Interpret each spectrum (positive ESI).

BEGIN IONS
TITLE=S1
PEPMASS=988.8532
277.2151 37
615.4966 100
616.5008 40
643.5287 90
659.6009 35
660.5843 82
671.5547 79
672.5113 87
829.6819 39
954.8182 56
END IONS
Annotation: Tentative composition C61H114NO8+. This scan alone may not settle the call. tR 7.3 min. CE 20.

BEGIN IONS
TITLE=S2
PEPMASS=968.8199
259.2024 18 C16H28NaO+
595.4604 20
653.5601 24
657.5814 29
933.7859 100
934.7845 64
934.8149 27
935.7941 51
935.8321 19
936.8264 21
END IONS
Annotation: Tentative composition C59H111NNaO7+. Another ion of the same compound would help confirm this. tR 7.5 min. CE 20.

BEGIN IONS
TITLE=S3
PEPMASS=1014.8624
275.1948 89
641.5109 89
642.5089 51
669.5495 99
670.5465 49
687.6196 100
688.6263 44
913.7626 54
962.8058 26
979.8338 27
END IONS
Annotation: Losses from the precursor: H2O + NH3 to 979.8338. tR 7.6 min. CE 20.

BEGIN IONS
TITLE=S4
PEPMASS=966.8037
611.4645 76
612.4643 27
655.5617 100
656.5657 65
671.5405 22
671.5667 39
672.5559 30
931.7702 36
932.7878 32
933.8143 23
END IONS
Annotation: Tentative composition C61H108NO7+. tR 7.7 min. CE 20.

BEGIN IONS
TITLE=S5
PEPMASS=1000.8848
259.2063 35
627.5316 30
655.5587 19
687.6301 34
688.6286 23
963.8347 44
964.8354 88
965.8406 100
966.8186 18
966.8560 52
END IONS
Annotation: Tentative composition C63H118NO7+. This scan alone may not settle the call. tR 8.2 min. CE 20.

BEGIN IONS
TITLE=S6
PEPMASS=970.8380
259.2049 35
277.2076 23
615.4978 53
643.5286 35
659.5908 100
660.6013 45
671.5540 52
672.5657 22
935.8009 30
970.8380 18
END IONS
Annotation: Ion formula C61H112NO7+; adduct and structure open. This scan alone may not settle the call. tR 8.3 min. CE 20.

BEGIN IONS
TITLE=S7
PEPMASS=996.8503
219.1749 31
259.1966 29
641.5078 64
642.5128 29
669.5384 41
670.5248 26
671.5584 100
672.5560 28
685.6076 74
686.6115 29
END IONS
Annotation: Ion formula C63H114NO7+; adduct and structure open. tR 8.3 min. CE 20.

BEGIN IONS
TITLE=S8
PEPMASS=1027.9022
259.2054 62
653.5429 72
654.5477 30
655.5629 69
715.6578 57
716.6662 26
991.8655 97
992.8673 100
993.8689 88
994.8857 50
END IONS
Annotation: Not annotated. tR 8.5 min. CE 20.

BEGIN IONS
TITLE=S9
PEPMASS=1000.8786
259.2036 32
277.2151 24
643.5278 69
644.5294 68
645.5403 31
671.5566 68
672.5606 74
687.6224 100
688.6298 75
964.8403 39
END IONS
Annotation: Ion formula C63H116NO7+; adduct and structure open. The selected precursor is its M+2 isotope peak. tR 8.7 min. CE 20.

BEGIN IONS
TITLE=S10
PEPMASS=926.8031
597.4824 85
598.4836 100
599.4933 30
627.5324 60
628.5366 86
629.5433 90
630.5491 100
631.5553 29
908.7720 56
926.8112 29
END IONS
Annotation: Ion formula C59H106NO6+; adduct and structure open. The selected precursor is its M+2 isotope peak. tR 8.7 min. CE 20.

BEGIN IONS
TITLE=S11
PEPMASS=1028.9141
261.2227 39
655.5643 99 C43H75O4+
656.5659 56
657.5753 100
672.5629 21
715.6608 58 C47H87O4+
716.6554 20 C46H86NO4+
993.8810 100 C65H117O6+ (H2O + NH3 lost)
994.8815 73 C64H116NO6+ (CH6O lost)
995.8896 61 C64H117NO6+•
END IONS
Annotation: Tentative composition C65H122NO7+. tR 8.8 min. CE 20.

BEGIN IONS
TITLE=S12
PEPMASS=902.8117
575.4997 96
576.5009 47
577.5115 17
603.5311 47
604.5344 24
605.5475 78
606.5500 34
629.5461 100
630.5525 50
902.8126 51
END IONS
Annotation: Ion formula C57H108NO6+; adduct and structure open. This scan alone may not settle the call. tR 9.3 min. CE 20.

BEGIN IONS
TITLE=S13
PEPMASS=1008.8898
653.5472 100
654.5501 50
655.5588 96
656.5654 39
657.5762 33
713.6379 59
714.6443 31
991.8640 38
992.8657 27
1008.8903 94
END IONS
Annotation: Ion formula C65H118NO6+; adduct and structure open. This scan alone may not settle the call. tR 10.0 min. CE 20.

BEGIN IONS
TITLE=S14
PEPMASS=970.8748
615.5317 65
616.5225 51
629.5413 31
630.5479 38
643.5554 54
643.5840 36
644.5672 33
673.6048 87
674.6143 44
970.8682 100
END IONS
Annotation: No confident match or formula. tR 10.0 min. CE 20.

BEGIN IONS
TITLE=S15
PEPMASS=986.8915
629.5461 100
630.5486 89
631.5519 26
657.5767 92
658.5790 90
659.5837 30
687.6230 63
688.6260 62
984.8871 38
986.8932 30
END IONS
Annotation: Tentative composition C63H118NO6+. The selected precursor is its M+2 isotope peak. tR 10.3 min. CE 20.

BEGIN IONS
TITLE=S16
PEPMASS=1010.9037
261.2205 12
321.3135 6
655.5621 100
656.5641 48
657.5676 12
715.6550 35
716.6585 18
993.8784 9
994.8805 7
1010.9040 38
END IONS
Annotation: Ion formula C65H120NO6+; adduct and structure open. tR 10.4 min. CE 20.

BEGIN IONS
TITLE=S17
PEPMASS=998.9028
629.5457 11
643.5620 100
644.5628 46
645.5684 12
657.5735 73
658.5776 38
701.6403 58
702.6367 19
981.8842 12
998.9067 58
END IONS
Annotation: Ion formula C64H120NO6+; adduct and structure open. This scan alone may not settle the call. tR 10.5 min. CE 20.

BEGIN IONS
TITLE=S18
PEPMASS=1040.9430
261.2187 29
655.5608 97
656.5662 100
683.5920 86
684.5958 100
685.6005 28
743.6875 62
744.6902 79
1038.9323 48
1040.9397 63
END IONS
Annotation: Ion formula C67H124NO6+; adduct and structure open. The selected precursor is its M+2 isotope peak. tR 10.9 min. CE 20.

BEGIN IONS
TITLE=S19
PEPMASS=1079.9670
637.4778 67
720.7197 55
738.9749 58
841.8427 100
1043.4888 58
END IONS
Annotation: Tentative composition C69H127N2O6+. Another ion of the same compound would help confirm this. tR 10.9 min. CE 20.

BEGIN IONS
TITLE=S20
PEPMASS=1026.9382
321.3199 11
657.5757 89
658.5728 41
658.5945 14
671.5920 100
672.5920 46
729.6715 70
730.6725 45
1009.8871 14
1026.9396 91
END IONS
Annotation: Ion formula C66H124NO6+; adduct and structure open. This scan alone may not settle the call. tR 11.0 min. CE 20.

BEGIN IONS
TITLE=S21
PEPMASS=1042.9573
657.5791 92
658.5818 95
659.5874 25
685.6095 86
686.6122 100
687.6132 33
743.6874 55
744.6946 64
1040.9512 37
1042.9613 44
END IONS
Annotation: Ion formula C67H126NO6+; adduct and structure open. The selected precursor is its M+2 isotope peak. tR 11.2 min. CE 20.

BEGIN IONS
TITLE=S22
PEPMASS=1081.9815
486.3508 100 C34H46O2+•
661.5663 63 C41H75NO5+•
1020.9069 60 C67H120O6+•
END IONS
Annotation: Tentative composition C69H129N2O6+. Another ion of the same compound would help confirm this. tR 11.3 min. CE 20.

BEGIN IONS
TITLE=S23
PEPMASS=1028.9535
659.5847 74 C42H77NO4+•
659.6192 16 C40H83O6+
660.5937 31 C42H78NO4+
661.6047 12
673.6067 100
674.2892 10
674.6055 61 C43H80NO4+
729.6761 39 C48H89O4+
730.6731 13 C47H88NO4+
1028.9567 52 C66H126NO6+ precursor
END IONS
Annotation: Ion formula C66H126NO6+; adduct and structure open. Class: Glycerolipids. tR 11.4 min. CE 20.

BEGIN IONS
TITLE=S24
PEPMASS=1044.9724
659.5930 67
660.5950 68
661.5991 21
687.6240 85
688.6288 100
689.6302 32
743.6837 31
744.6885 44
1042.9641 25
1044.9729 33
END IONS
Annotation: Ion formula C67H128NO6+; adduct and structure open. The selected precursor is its M+2 isotope peak. tR 11.7 min. CE 20.

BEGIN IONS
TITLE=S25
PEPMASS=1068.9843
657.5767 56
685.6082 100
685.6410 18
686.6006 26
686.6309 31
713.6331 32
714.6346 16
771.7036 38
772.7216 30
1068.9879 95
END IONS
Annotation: Ion formula C69H130NO6+; adduct and structure open. This scan alone may not settle the call. tR 11.9 min. CE 20.

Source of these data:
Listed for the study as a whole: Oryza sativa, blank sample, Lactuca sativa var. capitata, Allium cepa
MS platform: Waters Xevo G2 Q-Tof
This injection: organism: Brassica napus; tissue: seed
Dataset: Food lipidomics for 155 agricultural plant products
